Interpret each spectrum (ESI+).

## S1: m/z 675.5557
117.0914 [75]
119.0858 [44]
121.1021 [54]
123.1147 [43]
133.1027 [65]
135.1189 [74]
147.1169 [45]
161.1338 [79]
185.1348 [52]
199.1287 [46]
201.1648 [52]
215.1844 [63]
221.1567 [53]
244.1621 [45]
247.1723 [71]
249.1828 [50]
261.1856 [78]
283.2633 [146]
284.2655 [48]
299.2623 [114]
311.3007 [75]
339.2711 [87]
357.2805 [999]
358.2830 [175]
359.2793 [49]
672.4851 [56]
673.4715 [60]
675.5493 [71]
Best ion formula, uncertain: C42H75O6+. This scan alone may not settle the call. Estimated probability 0.80. Retention 472 s.
Peaks: 359.2793 C20H39O5+; 357.2805 C24H37O2+; 339.2711 C24H35O+; 283.2633 C18H35O2+; 261.1856 C17H25O2+; 201.1648 C15H21+; 161.1338 C12H17+; 147.1169 C11H15+; 121.1021 C9H13+; 119.0858 C9H11+; 117.0914 C6H13O2+

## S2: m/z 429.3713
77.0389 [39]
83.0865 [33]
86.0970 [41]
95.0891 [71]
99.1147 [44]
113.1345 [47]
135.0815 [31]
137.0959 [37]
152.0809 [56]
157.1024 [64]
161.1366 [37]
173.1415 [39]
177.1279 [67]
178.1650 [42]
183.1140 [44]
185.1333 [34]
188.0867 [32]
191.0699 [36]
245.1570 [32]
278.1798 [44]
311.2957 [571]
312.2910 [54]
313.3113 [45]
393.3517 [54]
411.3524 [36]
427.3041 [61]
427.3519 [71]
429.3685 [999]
Low-mass fragments fit 157.1024 C12H13+, 135.0815 C9H11O+, 86.0970 C5H12N+, 83.0865 C6H11+, 77.0389 C6H5+. Formula candidates: C29H49O2+, score 0.37. Retention 466 s.

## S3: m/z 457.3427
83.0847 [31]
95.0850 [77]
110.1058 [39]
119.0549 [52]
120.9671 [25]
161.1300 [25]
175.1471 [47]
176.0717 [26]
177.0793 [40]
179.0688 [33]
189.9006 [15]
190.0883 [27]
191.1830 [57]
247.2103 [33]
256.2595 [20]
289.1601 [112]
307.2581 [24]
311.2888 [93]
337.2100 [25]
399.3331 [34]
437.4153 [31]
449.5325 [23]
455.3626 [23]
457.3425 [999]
Best ion formula, uncertain: C24H51NaO4P+. Retention 462 s.

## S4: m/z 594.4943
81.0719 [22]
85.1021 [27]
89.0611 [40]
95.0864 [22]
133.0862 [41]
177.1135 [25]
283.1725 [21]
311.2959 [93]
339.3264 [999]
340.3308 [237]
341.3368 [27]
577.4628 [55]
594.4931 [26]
Likely formula C32H64O8 ([M+NH4]+, ion C32H68NO8+). Much of the strong signal is not assigned to this ion. Retention 455 s.

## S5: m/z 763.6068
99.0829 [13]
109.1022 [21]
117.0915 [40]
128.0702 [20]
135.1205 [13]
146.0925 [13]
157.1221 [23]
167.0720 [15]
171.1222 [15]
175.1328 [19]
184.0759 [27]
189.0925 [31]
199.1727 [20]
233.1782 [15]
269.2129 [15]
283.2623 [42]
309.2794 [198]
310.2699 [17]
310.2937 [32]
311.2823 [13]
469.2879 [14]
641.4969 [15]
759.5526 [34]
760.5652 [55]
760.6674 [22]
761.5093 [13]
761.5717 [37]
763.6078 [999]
Low-mass fragments fit 146.0925 C5H12N3O2+, 109.1022 C8H13+. Retention 485 s.

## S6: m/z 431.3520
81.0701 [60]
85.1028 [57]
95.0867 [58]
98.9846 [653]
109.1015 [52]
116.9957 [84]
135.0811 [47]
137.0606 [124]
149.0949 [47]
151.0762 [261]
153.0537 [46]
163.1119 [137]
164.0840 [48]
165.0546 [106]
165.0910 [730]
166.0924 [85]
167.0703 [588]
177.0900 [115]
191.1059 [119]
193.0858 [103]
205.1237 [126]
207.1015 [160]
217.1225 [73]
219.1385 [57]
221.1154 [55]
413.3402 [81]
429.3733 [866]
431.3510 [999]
Best ion formula, uncertain: C28H47O3+. This scan alone may not settle the call. Estimated probability 0.75. Retention 506 s.
Peaks: 431.3510 precursor; 413.3402 C28H45O2+ (loss of H2O); 219.1385 C14H19O2+; 217.1225 C14H17O2+; 207.1015 C12H15O3+; 205.1237 C13H17O2+; 193.0858 C11H13O3+; 191.1059 C12H15O2+; 167.0703 C9H11O3+; 165.0910 C10H13O2+; 165.0546 C9H9O3+; 163.1119 C11H15O+; 151.0762 C9H11O2+; 137.0606 C8H9O2+; 135.0811 C9H11O+; 109.1015 C8H13+; 95.0867 C7H11+; 81.0701 C6H9+

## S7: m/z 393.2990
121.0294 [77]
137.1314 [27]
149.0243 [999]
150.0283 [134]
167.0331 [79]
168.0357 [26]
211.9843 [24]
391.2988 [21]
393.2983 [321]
Likely formula C22H42O4 ([M+Na]+, ion C22H42NaO4+). Retention 449 s.

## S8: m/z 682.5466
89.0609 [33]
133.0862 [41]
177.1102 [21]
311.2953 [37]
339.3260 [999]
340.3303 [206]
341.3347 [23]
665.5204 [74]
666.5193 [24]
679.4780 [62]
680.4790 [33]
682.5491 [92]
Likely formula C36H72O10 ([M+NH4]+, ion C36H76NO10+). Estimated probability 0.87. Retention 447 s.
Peaks: 682.5491 precursor; 665.5204 C36H73O10+ (loss of NH3); 339.3260 C22H43O2+
Structure candidates for C36H72O10 [M+NH4]+, most likely first: 0.18 CCCCCCCCCCCCCCCCCCCC(=O)OCCOCCOCCOCCOCCOCCOCCOCCO (in silico); 0.05 CCCCCCCCC=CCCCCCCCCOCCOCCOCCOCCOCCOCCOCCOCCOCCO; 0.77 something else

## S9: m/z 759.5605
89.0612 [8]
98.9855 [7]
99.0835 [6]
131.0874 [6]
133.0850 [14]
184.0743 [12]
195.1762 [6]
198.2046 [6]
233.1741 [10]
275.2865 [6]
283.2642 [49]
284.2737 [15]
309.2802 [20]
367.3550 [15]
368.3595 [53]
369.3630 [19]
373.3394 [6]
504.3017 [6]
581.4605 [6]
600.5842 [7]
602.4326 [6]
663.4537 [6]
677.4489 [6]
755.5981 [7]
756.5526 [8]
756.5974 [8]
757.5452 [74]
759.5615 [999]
Ion formula C40H80NaO11+; adduct and structure open. This ion alone may not settle the call. Retention 478 s.

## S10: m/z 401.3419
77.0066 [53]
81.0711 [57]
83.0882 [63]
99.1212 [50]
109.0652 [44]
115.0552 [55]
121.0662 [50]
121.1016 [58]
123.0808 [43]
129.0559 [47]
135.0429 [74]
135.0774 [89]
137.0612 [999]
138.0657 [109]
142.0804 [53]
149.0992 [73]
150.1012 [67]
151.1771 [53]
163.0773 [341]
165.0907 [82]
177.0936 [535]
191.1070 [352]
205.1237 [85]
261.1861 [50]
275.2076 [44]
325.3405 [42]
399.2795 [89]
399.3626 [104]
Ion formula C27H45O2+; adduct and structure open. This scan alone may not settle the call. Retention 479 s.

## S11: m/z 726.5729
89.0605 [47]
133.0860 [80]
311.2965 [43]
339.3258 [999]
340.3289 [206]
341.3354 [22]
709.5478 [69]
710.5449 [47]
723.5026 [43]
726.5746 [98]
Likely formula C38H76O11 ([M+NH4]+, ion C38H80NO11+). Estimated probability 0.76. Retention 447 s.
Peaks: 726.5746 precursor; 710.5449 C37H76NO11+ (loss of CH4); 709.5478 C38H77O11+ (loss of NH3); 339.3258 C22H43O2+; 311.2965 C20H39O2+
Structure candidates for C38H76O11 [M+NH4]+, most likely first: 0.23 CCCCCCCCC=CCCCCCCCCOCCOCCOCCOCCOCCOCCOCCOCCOCCOCCO; 0.11 CCCCCCCCCCCCCCCCCCCC(=O)OCCOCCOCCOCCOCCOCCOCCOCCOCCO (in silico); 0.66 something else

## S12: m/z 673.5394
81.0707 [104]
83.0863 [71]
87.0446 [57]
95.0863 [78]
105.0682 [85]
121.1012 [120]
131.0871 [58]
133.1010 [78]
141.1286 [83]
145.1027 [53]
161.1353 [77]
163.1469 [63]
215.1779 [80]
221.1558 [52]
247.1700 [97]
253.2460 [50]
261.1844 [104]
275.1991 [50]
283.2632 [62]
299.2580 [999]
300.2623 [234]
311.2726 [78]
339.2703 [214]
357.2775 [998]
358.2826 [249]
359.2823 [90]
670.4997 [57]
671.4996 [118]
Tentatively CCCCCCCCC=CCCCCCCCC(=O)OC1CCC2(C)C(C1)CC(O)C1C2CC(O)C2(C)C(C(C)CCC(=O)O)CCC12 or a related isomer (C42H72O6, [M+H]+). Estimated probability 0.56. Retention 482 s.
Peaks: 357.2775 C24H37O2+; 339.2703 C24H35O+; 311.2726 C23H35+; 299.2580 C18H35O3+; 283.2632 C18H35O2+; 261.1844 C17H25O2+; 247.1700 C16H23O2+; 141.1286 C9H17O+; 133.1010 C10H13+; 121.1012 C9H13+; 95.0863 C7H11+; 87.0446 C4H7O2+; 83.0863 C6H11+; 81.0707 C6H9+

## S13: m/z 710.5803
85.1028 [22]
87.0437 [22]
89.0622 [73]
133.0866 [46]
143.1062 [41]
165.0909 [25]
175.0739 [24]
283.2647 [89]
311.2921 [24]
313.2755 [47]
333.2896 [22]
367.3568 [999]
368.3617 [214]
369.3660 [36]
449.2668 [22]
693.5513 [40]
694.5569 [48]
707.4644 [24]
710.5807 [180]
Tentatively CCCCCCCCCCCCCCCCCCCCCC(=O)OCCOCCOCCOCCOCCOCCOCCOCCO or a related isomer (C38H76O10, [M+NH4]+). Class: Fatty Acyls. Estimated probability 0.66. Retention 484 s.
Peaks: 710.5807 precursor; 693.5513 C38H77O10+ (loss of NH3); 367.3568 C24H47O2+; 313.2755 C19H37O3+; 283.2647 C18H35O2+; 143.1062 C8H15O2+
Structure candidates for C38H76O10 [M+NH4]+, most likely first: 0.66 CCCCCCCCCCCCCCCCCCCCCC(=O)OCCOCCOCCOCCOCCOCCOCCOCCO; 0.34 something else

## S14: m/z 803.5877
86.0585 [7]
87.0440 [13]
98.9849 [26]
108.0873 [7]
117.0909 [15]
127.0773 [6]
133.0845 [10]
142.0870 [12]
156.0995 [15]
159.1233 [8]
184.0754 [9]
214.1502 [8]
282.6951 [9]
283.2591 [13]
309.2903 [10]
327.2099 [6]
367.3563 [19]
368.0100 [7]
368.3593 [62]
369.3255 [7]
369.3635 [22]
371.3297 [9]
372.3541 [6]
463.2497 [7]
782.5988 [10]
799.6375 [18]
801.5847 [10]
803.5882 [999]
Best ion formula, uncertain: C42H84NaO12+. This ion alone may not settle the call. Retention 478 s.

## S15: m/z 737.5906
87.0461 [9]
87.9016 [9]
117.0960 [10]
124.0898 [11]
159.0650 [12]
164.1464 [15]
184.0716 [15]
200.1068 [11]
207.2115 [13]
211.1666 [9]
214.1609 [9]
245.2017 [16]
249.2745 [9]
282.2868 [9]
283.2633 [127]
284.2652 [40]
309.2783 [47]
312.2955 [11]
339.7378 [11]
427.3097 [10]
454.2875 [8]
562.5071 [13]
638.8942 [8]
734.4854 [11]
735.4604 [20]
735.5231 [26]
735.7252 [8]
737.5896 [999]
Best ion formula, uncertain: C44H81O8+. This scan alone may not settle the call. Estimated probability 0.80. Retention 473 s.
Peaks: 737.5896 precursor; 309.2783 C20H37O2+; 283.2633 C18H35O2+; 207.2115 C15H27+; 159.0650 C7H11O4+

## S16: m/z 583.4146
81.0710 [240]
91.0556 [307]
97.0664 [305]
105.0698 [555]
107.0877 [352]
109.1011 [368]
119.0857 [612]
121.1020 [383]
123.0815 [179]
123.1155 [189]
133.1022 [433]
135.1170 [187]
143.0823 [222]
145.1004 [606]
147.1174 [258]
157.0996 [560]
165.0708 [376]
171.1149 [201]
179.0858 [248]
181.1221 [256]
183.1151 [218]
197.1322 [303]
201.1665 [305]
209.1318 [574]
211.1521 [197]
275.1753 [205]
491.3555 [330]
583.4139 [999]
Likely formula C40H54O3 ([M+H]+, ion C40H55O3+). This scan alone may not settle the call. Estimated probability 0.75. Retention 464 s.
Peaks: 583.4139 precursor; 491.3555 C33H47O3+ (loss of C7H8); 209.1318 C16H17+; 197.1322 C15H17+; 181.1221 C11H17O2+; 179.0858 C14H11+; 165.0708 C13H9+; 147.1174 C11H15+; 135.1170 C10H15+; 133.1022 C10H13+; 123.0815 C8H11O+; 121.1020 C9H13+; 119.0857 C9H11+; 109.1011 C8H13+; 105.0698 C8H9+; 81.0710 C6H9+
Structure candidates for C40H54O3 [M+H]+, most likely first: 0.04 fritschiellaxanthin, CC(C=CC=C(C)C=CC1=C(C)C(=O)C(O)CC1(C)C)=CC=CC=C(C)C=CC=C(C)C=CC1C(C)=CC(O)CC1(C)C; 0.03 CC(C#CC1=C(C)CCCC1(C)C)=CC=CC(C)=CC=CC=C(C)C=CC=C(C)C=CC12OC1(C)CC(O)(O)CC2(C)C; 0.03 7,8-Didehydrodeepoxysalmoxanthin/ Gobiusxanthin, CC(C#CC1=C(C)CC(O)CC1(C)C)=CC=CC(C)=CC=CC=C(C)C=CC=C(C)C=CC1(O)C(C)=CC(O)CC1(C)C; 0.90 something else

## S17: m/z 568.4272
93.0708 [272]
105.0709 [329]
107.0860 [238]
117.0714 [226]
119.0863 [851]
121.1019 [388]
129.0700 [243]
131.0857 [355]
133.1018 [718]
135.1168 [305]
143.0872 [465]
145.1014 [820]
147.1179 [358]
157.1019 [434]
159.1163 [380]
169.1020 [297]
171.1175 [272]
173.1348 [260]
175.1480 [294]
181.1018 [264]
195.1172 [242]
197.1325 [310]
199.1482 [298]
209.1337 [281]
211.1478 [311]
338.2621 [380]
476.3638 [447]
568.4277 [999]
Low-mass fragments fit 171.1175 C13H15+, 169.1020 C13H13+, 157.1019 C12H13+, 147.1179 C11H15+, 145.1014 C11H13+, 135.1168 C10H15+, 133.1018 C10H13+, 131.0857 C10H11+, 129.0700 C10H9+, 121.1019 C9H13+, 119.0863 C9H11+, 107.0860 C8H11+, 105.0709 C8H9+, 93.0708 C7H9+. Formula candidates: C36H59NO2P+, score 0.13. Retention 459 s.

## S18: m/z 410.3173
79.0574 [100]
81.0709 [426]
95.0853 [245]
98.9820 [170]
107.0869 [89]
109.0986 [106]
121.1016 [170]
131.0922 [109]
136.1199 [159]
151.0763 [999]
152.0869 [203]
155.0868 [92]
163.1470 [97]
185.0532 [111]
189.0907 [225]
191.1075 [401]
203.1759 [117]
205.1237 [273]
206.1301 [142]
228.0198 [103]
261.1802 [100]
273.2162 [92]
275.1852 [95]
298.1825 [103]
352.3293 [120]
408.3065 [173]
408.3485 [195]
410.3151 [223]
Low-mass fragments fit 155.0868 C12H11+, 121.1016 C9H13+, 95.0853 C7H11+, 81.0709 C6H9+. Retention 470 s.

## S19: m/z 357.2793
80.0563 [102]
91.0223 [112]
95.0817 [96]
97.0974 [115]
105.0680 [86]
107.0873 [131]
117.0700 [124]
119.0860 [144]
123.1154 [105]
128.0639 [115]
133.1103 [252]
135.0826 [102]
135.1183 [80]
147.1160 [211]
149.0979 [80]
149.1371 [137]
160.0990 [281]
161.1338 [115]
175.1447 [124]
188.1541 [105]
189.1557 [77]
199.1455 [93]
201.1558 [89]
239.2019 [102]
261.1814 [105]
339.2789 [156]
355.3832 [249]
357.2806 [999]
Best ion formula, uncertain: C24H37O2+. May be an in-source fragment. Retention 476 s.

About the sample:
Species: Homo sapiens
Instrument: maXis
Method: RP C18 LC-MS/MS positive, maXis qTOF
Material: feces (swab extract)
Extract: 90% ethanol
Title: AMG 500 antibiotics 09222016
Tags: Fecal, American Gut, antibiotic
Repository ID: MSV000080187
